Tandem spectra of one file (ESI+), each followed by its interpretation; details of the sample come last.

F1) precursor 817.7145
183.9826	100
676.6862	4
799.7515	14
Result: Tentative composition C47H98N2O6P+. Some main peaks are unassigned, so the spectrum may be mixed. RT 65.8 min.

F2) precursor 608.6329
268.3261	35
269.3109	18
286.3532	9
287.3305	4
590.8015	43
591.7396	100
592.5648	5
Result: Ion formula C40H82NO2+; adduct and structure open. This scan alone may not settle the call. Some main peaks are unassigned, so the spectrum may be mixed. RT 65.7 min.

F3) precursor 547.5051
95.0851	19	C7H11+
97.1010	14	C7H13+
109.1008	17	C8H13+
111.1164	7	C8H15+
121.1005	11	C9H13+
123.1168	14	C9H15+
135.1170	8	C10H15+
151.1477	7	C11H19+
193.0129	6
292.2998	5
296.3314	7
305.1380	12
530.5718	9
547.5066	100	precursor
Result: Tentative composition C34H68NaO3+. Another ion of the same compound would help confirm this. RT 65.8 min.

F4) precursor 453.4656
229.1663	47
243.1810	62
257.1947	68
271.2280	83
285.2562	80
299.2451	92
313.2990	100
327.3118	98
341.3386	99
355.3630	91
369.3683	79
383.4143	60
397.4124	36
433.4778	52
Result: Tentative composition C30H61O2+. Some main peaks are unassigned, so the spectrum may be mixed. RT 65.8 min.

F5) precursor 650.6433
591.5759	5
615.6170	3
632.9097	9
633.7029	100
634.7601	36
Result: Likely inorganic or metal-containing ion. RT 65.6 min.

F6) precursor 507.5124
95.0853	11	C7H11+
97.1010	10	C7H13+
109.1011	8	C8H13+
111.1167	6	C8H15+
123.1169	6	C9H15+
135.1170	3	C10H15+
137.1326	4	C10H17+
139.1118	4	C9H15O+
149.1325	3	C11H17+
153.1275	3	C10H17O+
433.4406	3	C30H57O+ (C4H10O lost)
453.4665	45	C30H61O2+ (C4H6 lost)
454.4715	4
507.5135	100	precursor
Result: Tentative composition C34H67O2+. RT 65.7 min.

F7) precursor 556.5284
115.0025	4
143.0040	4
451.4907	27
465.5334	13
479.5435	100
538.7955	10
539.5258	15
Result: Tentative composition C34H70NO4+. This scan alone may not settle the call. RT 65.6 min.

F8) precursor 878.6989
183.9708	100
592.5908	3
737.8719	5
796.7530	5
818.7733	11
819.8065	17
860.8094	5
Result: Tentative composition C52H97NO7P+. This scan alone may not settle the call. Some main peaks are unassigned, so the spectrum may be mixed. RT 65.7 min.

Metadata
Organism or sample type: Homo sapiens
MS platform: LTQ Orbitrap Velos
Study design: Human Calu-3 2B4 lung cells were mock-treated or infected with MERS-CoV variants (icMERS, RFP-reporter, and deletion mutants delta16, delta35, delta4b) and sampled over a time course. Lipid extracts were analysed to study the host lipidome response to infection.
Method: lipidomics, positive mode
Treatment: MERS-CoV expressing RFP infection
Time: 18 hours
Material: Calu-3 2B4 cells
Study: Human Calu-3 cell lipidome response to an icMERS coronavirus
